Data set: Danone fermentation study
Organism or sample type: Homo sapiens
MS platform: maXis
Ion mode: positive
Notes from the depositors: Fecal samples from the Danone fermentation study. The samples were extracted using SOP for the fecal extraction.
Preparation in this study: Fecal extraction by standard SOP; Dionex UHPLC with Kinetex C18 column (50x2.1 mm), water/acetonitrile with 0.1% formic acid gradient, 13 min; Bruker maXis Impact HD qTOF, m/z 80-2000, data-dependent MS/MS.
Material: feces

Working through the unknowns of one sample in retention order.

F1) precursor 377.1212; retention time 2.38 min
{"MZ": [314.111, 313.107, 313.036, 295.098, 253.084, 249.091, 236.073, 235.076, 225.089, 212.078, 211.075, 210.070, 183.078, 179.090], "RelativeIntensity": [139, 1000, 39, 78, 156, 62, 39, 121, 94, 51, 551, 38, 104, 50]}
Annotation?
C19H21O8+; most likely C19H20O8 as [M+H]+. No structure assigned.
Annotated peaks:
- 313.107 = C18H17O5+ (loss of CH2O2 + H2O)
- 295.098 = C18H15O4+ (loss of CH6O4)
- 249.091 = C17H13O2+
- 235.076 = C16H11O2+
- 211.075 = C14H11O2+

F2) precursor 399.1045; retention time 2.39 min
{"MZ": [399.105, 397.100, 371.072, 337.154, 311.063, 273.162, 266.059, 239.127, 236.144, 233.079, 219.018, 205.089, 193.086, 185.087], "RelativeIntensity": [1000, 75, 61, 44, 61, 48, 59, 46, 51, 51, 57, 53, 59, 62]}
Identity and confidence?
Tentative composition C19H20NaO8+. This ion alone may not settle the call.

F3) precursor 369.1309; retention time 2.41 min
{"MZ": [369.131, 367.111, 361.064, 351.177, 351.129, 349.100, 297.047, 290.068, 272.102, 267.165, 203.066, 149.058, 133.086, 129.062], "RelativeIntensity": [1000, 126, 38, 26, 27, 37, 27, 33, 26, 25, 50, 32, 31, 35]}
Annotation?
Tentative composition C19H22NaO6+.

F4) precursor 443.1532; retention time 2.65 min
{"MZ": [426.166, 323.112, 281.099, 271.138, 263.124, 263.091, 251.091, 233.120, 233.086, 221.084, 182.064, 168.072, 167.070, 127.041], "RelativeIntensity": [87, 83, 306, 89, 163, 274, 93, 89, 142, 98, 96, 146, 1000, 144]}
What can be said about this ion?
Losses from the precursor: C6H10O5 to 281.099, C6H12O6 to 263.091.

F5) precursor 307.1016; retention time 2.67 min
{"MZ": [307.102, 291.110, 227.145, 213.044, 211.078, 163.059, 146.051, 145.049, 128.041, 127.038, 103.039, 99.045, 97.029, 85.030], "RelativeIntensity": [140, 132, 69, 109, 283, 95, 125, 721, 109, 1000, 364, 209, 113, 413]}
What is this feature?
C12H19O9+; most likely C12H18O9 as [M+H]+. No structure assigned.
Annotated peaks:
- 307.102 = C12H19O9+ precursor
- 145.049 = C6H9O4+
- 127.038 = C6H7O3+
- 103.039 = C4H7O3+
- 99.045 = C5H7O2+
- 97.029 = C5H5O2+
Ranked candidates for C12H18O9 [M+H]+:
- CC1(O)C(=O)C(OC2OC(CO)C(O)C(O)C2O)=CC1O, p=5%
- OC1C2COC1C(O)C(OC1OC3COC(C3O)C1O)O2, p=4%
- OCC1OC(OC2C3COC(O3)C3OC23)C(O)C(O)C1O, p=3%
- not listed, p=88%

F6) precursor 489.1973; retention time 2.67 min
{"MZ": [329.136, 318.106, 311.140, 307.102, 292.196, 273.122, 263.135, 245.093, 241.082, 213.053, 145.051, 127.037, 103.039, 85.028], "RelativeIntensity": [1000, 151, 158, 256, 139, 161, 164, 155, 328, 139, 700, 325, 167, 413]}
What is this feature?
Low-mass fragments fit 103.039 C4H7O3+, 85.028 C4H5O2+.

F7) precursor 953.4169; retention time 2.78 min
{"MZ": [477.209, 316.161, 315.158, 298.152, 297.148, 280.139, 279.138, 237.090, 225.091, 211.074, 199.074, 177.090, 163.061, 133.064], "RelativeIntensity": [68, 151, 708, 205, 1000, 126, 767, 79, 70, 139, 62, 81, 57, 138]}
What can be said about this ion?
Tentative composition C50H65O18+.
Annotated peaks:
- 477.209 = C25H33O9+
- 315.158 = C19H23O4+
- 297.148 = C19H21O3+
- 279.138 = C19H19O2+
- 237.090 = C16H13O2+
- 225.091 = C15H13O2+
- 211.074 = C14H11O2+
- 199.074 = C13H11O2+
- 177.090 = C11H13O2+
- 163.061 = C6H11O5+
- 133.064 = C9H9O+
Ranked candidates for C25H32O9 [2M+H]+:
- OCC1OC(OC2CCc3ccc(O)c(c3)-c3cc(ccc3O)CCC(O)C2)C(O)C(O)C1O, p=24%
- not listed, p=76%

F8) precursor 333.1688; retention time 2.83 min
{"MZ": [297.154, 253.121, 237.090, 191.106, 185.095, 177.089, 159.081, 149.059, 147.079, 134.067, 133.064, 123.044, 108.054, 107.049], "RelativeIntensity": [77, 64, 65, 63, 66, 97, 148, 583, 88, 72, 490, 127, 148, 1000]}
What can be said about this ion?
C19H25O5+; most likely C19H24O5 as [M+H]+. No structure assigned.
Annotated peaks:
- 253.121 = C17H17O2+ (loss of C2H8O3)
- 237.090 = C16H13O2+ (loss of C3H12O3)
- 191.106 = C12H15O2+
- 185.095 = C13H13O+
- 159.081 = C11H11O+
- 149.059 = C9H9O2+
- 133.064 = C9H9O+
- 123.044 = C7H7O2+
- 107.049 = C7H7O+

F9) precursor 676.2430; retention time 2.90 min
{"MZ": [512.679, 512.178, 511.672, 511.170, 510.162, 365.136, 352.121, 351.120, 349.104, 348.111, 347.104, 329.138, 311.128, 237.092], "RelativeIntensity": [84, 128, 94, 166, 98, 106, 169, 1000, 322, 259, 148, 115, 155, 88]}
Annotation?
Candidate ion formulas, none certain: C33H42NO12S+ (89% of fragment height).

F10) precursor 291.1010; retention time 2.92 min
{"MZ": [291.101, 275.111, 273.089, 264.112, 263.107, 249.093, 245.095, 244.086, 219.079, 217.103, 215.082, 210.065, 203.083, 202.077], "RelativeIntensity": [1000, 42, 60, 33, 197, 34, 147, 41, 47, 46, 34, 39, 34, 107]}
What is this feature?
Ion formula C19H15O3+; adduct and structure open. This scan alone may not settle the call.
Annotated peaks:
- 291.101 = C19H15O3+ precursor
- 263.107 = C18H15O2+ (loss of CO)
- 245.095 = C18H13O+ (loss of CH2O2)
- 219.079 = C16H11O+ (loss of C3H4O2)
- 202.077 = C16H10+•

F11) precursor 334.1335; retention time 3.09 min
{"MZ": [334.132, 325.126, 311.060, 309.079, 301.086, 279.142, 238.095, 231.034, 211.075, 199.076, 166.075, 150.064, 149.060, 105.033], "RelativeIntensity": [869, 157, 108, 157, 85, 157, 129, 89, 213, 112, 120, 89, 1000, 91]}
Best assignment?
Not annotated.

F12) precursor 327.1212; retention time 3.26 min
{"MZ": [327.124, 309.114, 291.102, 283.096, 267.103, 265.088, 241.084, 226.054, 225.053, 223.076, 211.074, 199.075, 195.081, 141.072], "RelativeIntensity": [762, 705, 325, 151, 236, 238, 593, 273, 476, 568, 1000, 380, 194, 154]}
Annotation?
Ion formula C19H19O5+; adduct and structure open. This scan alone may not settle the call.

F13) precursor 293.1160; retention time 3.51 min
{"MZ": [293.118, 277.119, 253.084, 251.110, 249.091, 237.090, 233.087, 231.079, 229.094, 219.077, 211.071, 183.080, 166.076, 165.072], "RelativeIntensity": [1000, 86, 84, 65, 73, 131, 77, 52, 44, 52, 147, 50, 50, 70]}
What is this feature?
Ion formula C19H17O3+; adduct and structure open. This scan alone may not settle the call.

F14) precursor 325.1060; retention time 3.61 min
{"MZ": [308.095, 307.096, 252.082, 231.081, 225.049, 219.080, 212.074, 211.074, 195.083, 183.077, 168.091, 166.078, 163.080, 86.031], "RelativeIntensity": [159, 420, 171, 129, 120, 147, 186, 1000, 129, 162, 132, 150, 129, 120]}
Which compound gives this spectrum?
Tentative composition C17H18NaO5+. This scan alone may not settle the call.

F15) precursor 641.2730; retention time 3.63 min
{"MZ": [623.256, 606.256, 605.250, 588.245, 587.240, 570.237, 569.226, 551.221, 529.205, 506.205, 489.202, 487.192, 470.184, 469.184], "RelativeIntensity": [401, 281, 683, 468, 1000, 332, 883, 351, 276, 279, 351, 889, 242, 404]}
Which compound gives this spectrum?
Losses from the precursor: 2 H2O to 605.250, 3 H2O to 587.240.
